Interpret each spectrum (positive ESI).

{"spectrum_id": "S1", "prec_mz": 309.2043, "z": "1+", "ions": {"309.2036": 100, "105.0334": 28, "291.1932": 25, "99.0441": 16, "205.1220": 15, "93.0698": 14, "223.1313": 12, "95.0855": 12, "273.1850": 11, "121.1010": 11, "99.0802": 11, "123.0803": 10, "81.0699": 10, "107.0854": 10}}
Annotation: Mass differences fit H2O to 291.1932. Low-mass fragments fit 123.0803 C8H11O+, 121.1010 C9H13+, 107.0854 C8H11+, 99.0802 C6H11O+, 99.0441 C5H7O2+, 95.0855 C7H11+, 93.0698 C7H9+, 81.0699 C6H9+. No confident formula. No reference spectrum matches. RT = 4.4 min

{"spectrum_id": "S2", "prec_mz": 209.1535, "ions": {"194.1089": 100, "149.0597": 81, "121.0648": [66, "C8H9O+ loss of C5H12O"], "123.0803": [66, "C8H11O+ loss of C5H10O"], "131.0854": [65, "C10H11+ loss of C3H10O2"], "125.0596": [64, "C7H9O2+ loss of C6H12"], "151.1117": [62, "C10H15O+ loss of C3H6O"], "149.0961": [58, "C10H13O+ loss of C3H8O"], "107.0855": [57, "C8H11+ loss of C5H10O2"], "179.0854": 55, "121.1012": [47, "C9H13+ loss of C4H8O2"], "93.0699": [47, "C7H9+ loss of C6H12O2"], "83.0492": [46, "C5H7O+ loss of C8H14O"], "91.0542": [44, "C7H7+ loss of C6H14O2"]}}
Annotation: Ion C13H21O2+, likely [M+H]+ of C13H20O2; structure open. RT = 4.1 min

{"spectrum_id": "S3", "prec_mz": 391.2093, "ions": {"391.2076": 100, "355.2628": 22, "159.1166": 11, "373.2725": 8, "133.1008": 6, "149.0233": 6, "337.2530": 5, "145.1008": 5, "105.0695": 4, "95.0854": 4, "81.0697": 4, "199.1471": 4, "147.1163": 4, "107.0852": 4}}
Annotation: Low-mass fragments fit 159.1166 C12H15+, 147.1163 C11H15+, 145.1008 C11H13+, 133.1008 C10H13+, 107.0852 C8H11+, 105.0695 C8H9+, 95.0854 C7H11+, 81.0697 C6H9+. No confident formula. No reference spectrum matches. RT = 4.2 min

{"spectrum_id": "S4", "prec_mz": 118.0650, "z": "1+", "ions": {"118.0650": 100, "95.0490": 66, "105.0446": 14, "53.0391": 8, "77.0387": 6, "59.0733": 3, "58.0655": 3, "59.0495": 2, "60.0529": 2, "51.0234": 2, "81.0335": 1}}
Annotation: Tentative composition C8H8N+. RT = 4.3 min

{"spectrum_id": "S5", "prec_mz": 373.2217, "ions": {"355.2629": 100, "83.0856": [61, "C6H11+"], "159.1166": [42, "C12H15+"], "125.0959": [36, "C8H13O+"], "97.1011": [30, "C7H13+"], "161.1321": [29, "C12H17+"], "147.1167": [27, "C11H15+"], "111.0803": [26, "C7H11O+"], "107.0854": [25, "C8H11+"], "55.0547": [22, "C4H7+"], "81.0699": [21, "C6H9+"], "373.2206": [21, "C19H33O7+ (precursor)"], "133.1008": [20, "C10H13+"], "337.2522": 19}}
Annotation: Tentative composition C19H33O7+. This ion alone may not settle the call. RT = 4.2 min

{"spectrum_id": "S6", "prec_mz": 349.1989, "ions": {"349.1985": [100, "C18H30NaO5+ (precursor)"], "175.0729": [18, "C9H12NaO2+ loss of C9H18O3"], "190.0965": 11, "133.0623": [11, "C7H10NaO+"], "147.0781": [6, "C8H12NaO+"], "291.1561": [5, "C15H24NaO4+ loss of C3H6O"], "233.1152": [4, "C12H18NaO3+ loss of C6H12O2"], "331.1888": [3, "C18H28NaO4+ loss of H2O"], "95.0854": [2, "C7H11+"], "99.0440": [2, "C5H7O2+"], "267.1204": [2, "C12H20NaO5+ loss of C6H10"], "107.0853": [2, "C8H11+"], "163.0734": [2, "C8H12NaO2+ loss of C10H18O3"], "191.1050": [2, "C10H16NaO2+ loss of C8H14O3"]}}
Annotation: Tentative composition C18H30NaO5+. RT = 4.2 min

{"spectrum_id": "S7", "prec_mz": 327.2159, "z": "1+", "ions": {"163.1117": [100, "C11H15O+ loss of C7H16O4"], "249.1850": [72, "C16H25O2+ loss of C2H6O3"], "127.1117": [30, "C8H15O+"], "155.1068": [23, "C9H15O2+ loss of C9H16O3"], "97.0648": [16, "C6H9O+"], "71.0494": [15, "C4H7O+"], "145.1016": [14, "C11H13+ loss of C7H18O5"], "99.0804": [13, "C6H11O+"], "93.0698": [12, "C7H9+"], "151.1119": [11, "C10H15O+ loss of C8H16O4"], "107.0857": [11, "C8H11+"], "165.1273": [11, "C11H17O+ loss of C7H14O4"], "105.0700": [10, "C8H9+"], "95.0854": [10, "C7H11+"]}}
Annotation: Ion C18H31O5+, likely [M+H]+ of C18H30O5; structure open. RT = 4.1 min

{"spectrum_id": "S8", "prec_mz": 467.2592, "z": "1+", "ions": {"251.1252": [100, "C12H20NaO4+"], "467.2648": [29, "C23H40NaO8+ (precursor)"], "293.1351": [16, "C14H22NaO5+ loss of C9H18O3"], "265.1417": [13, "C13H22NaO4+"], "128.0179": 10, "167.0673": [9, "C7H12NaO3+"], "309.1666": [8, "C15H26NaO5+ loss of C8H14O3"], "351.1782": [7, "C17H28NaO6+ loss of C6H12O2"], "123.0416": [7, "C5H8NaO2+"], "139.0501": 6, "233.1144": [6, "C12H18NaO3+"], "121.0651": [5, "C8H9O+"], "59.0496": [4, "C3H7O+"], "340.2705": 4}}
Annotation: Tentative composition C23H40NaO8+. RT = 4.2 min

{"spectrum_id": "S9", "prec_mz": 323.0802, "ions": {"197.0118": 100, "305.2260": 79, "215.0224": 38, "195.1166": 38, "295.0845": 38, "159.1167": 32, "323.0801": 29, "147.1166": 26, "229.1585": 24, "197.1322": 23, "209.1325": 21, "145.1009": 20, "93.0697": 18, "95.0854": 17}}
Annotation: Mass differences fit CO to 295.0845. Low-mass fragments fit 159.1167 C12H15+, 147.1166 C11H15+, 145.1009 C11H13+, 95.0854 C7H11+, 93.0697 C7H9+. No confident formula. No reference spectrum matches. RT = 4.4 min

{"spectrum_id": "S10", "prec_mz": 477.2580, "z": "1+", "ions": {"345.2170": [100, "C20H29N2O3+ loss of C5H8O4"], "285.1959": [40, "C18H25N2O+ loss of C7H12O6"], "310.1799": [21, "C20H24NO2+ loss of C5H13NO5"], "327.2065": [17, "C20H27N2O2+ loss of C5H10O5"], "284.2006": [17, "C19H26NO+ loss of C6H11NO6"], "328.1901": [14, "C20H26NO3+ loss of C5H11NO4"], "212.0706": [13, "C13H10NO2+"], "147.0551": [11, "C8H7N2O+"], "292.1692": 11, "146.0599": [10, "C9H8NO+"], "73.0286": [10, "C3H5O2+"], "158.0598": [10, "C10H8NO+"], "282.1849": [10, "C19H24NO+ loss of C6H13NO6"], "268.1690": [10, "C18H22NO+"]}}
Annotation: Ion C25H37N2O7+, likely [M+H]+ of C25H36N2O7; structure open. RT = 4.3 min

{"spectrum_id": "S11", "prec_mz": 451.2657, "z": "1+", "ions": {"451.2666": [100, "C23H40NaO7+ (precursor)"], "309.1668": [24, "C15H26NaO5+ loss of C8H14O2"], "251.1252": [21, "C12H20NaO4+"], "335.1824": [14, "C17H28NaO5+ loss of C6H12O2"], "433.2597": 9, "235.0944": [6, "C11H16NaO4+"], "291.1575": [6, "C15H24NaO4+ loss of C8H16O3"], "393.2257": 4, "293.1362": [3, "C14H22NaO5+ loss of C9H18O2"], "125.0959": [3, "C8H13O+"], "107.0853": [3, "C8H11+"], "143.1071": [3, "C8H15O2+"], "195.0988": [2, "C9H16NaO3+"], "349.2004": [2, "C20H29O5+ loss of C3H11NaO2"]}}
Annotation: Ion C23H40NaO7+, likely [M+Na]+ of C23H40O7; structure open. This scan alone may not settle the call. RT = 4.4 min

{"spectrum_id": "S12", "prec_mz": 399.2352, "z": "1+", "ions": {"149.0596": [100, "C9H9O2+"], "399.2350": [42, "C19H36NaO7+ (precursor)"], "89.0597": [16, "C4H9O2+"], "105.0334": [12, "C7H5O+"], "99.0440": [8, "C5H7O2+"], "193.0859": [6, "C11H13O3+"], "145.0493": [4, "C6H9O4+"], "233.1017": 3, "101.0233": 3, "189.0762": 2}}
Annotation: Ion C19H36NaO7+, likely [M+Na]+ of C19H36O7; structure open. This scan alone may not settle the call. RT = 4.2 min

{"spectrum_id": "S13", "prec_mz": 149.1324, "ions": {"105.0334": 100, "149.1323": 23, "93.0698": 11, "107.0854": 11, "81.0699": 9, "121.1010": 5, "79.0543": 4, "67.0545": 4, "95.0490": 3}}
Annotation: Composition C11H17+; not identified further. RT = 4.4 min

{"spectrum_id": "S14", "prec_mz": 276.1986, "z": "1+", "ions": {"231.1411": [100, "C12H23O2S+ loss of C2H7N"], "153.1272": [76, "C10H17O+ loss of C4H13NOS"], "135.1166": [55, "C10H15+ loss of C4H15NO2S"], "276.1990": [52, "C14H30NO2S+ (precursor)"], "61.0110": [19, "C2H5S+"], "69.0701": [18, "C5H9+"], "171.1378": [16, "C10H19O2+ loss of C4H11NS"], "97.0647": [12, "C6H9O+ loss of C8H21NOS"], "107.0854": [10, "C8H11+ loss of C6H19NO2S"], "95.0854": [9, "C7H11+ loss of C7H19NO2S"], "81.0700": [8, "C6H9+ loss of C8H21NO2S"], "93.0698": [8, "C7H9+ loss of C7H21NO2S"], "143.0886": [5, "C8H15S+ loss of C6H15NO2"], "72.0810": [5, "C4H10N+"]}}
Annotation: Tentative composition C14H30NO2S+. Class: Fatty Acyls. RT = 4.3 min

{"spectrum_id": "S15", "prec_mz": 291.1952, "ions": {"291.1953": [100, "C18H27O3+ (precursor)"], "273.1838": 47, "233.1525": [35, "C15H21O2+ loss of C3H6O"], "163.1116": [34, "C11H15O+ loss of C7H12O2"], "107.0855": [28, "C8H11+ loss of C10H16O3"], "95.0853": [27, "C7H11+ loss of C11H16O3"], "205.1212": 26, "99.0440": [26, "C5H7O2+ loss of C13H20O"], "81.0700": [25, "C6H9+"], "145.1015": [24, "C11H13+ loss of C7H14O3"], "119.0854": [23, "C9H11+ loss of C9H16O3"], "93.0699": [22, "C7H9+ loss of C11H18O3"], "151.1117": [22, "C10H15O+ loss of C8H12O2"], "99.0802": [20, "C6H11O+ loss of C12H16O2"]}}
Annotation: Composition C18H27O3+; not identified further. RT = 4.4 min

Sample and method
Source given for the study: environmental samples
Acquired on: Q Exactive
Study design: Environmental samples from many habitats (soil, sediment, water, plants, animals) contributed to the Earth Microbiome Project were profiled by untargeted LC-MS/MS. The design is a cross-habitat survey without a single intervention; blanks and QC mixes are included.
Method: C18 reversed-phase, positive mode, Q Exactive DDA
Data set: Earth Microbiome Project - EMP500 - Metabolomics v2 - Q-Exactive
